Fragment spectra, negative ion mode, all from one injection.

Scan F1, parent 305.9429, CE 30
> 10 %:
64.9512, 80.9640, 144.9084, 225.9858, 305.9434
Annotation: Reads as inorganic or metal-containing ion. (p = 0.80). Observed at 0.8 min.

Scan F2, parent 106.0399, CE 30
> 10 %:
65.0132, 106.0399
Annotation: C5H4N3-; most likely C5H5N3 as [M-H]-. No structure assigned. This scan alone may not settle the call. (p = 0.90). Observed at 1.0 min.
Peak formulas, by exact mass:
m/z 65.0132 C3HN2- loss of C2H3N
m/z 106.0399 precursor

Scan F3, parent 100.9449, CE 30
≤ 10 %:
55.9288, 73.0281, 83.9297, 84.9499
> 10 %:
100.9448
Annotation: Reads as inorganic or metal-containing ion. (p = 0.65) The spectrum may be mixed. Observed at 0.8 min.

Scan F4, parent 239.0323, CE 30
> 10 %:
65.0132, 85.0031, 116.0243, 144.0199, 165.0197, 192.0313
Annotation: Ranked ion formulas (unconfirmed): C9H8ClN4O2- (88% of fragment height). Observed at 0.7 min.

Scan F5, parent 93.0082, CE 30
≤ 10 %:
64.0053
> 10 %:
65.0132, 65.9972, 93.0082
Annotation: [M-H]- of C4H2N2O; best candidate, uncertain: 2-(hydroxymethylidene)propanedinitrile, N#CC(C#N)=CO. (p = 0.52). Observed at 0.9 min.
Structure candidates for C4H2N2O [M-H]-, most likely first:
2-(hydroxymethylidene)propanedinitrile, N#CC(C#N)=CO (0.52)
not listed (0.48)
Peak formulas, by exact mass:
m/z 65.0132 C3HN2- loss of CO
m/z 65.9972 C3NO- loss of HCN
m/z 93.0082 precursor

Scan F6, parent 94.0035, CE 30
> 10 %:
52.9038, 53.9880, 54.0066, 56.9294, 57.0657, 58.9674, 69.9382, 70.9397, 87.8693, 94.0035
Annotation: Reads as inorganic or metal-containing ion. (p = 0.65). Observed at 0.8 min.

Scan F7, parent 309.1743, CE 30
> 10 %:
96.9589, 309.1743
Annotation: Likely C12-ae1s (tentative), CCCCCCCCCCCCOCCOS(=O)(=O)O or a close isomer (C14H30O5S, [M-H]-). Likely class: Organic sulfuric acids and derivatives. (p = 0.81). Observed at 1.0 min.
Structure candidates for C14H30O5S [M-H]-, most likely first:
C12-ae1s (tentative), CCCCCCCCCCCCOCCOS(=O)(=O)O (0.81)
not listed (0.19)
Peak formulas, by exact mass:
m/z 96.9589 HO4S-
m/z 309.1743 precursor

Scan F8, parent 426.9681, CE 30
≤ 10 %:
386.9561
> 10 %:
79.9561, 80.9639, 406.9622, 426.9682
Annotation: Reads as inorganic or metal-containing ion. (p = 0.80). Observed at 1.1 min.

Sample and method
Organism: Arabidopsis thaliana
Instrument: Thermo Q Exactive HF hybrid Orbitrap
Preparation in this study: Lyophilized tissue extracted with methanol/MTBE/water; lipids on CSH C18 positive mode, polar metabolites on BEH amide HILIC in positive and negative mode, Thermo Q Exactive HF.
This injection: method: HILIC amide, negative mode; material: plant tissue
Data set: Arabidopsis Nit1 knockout metabolomics
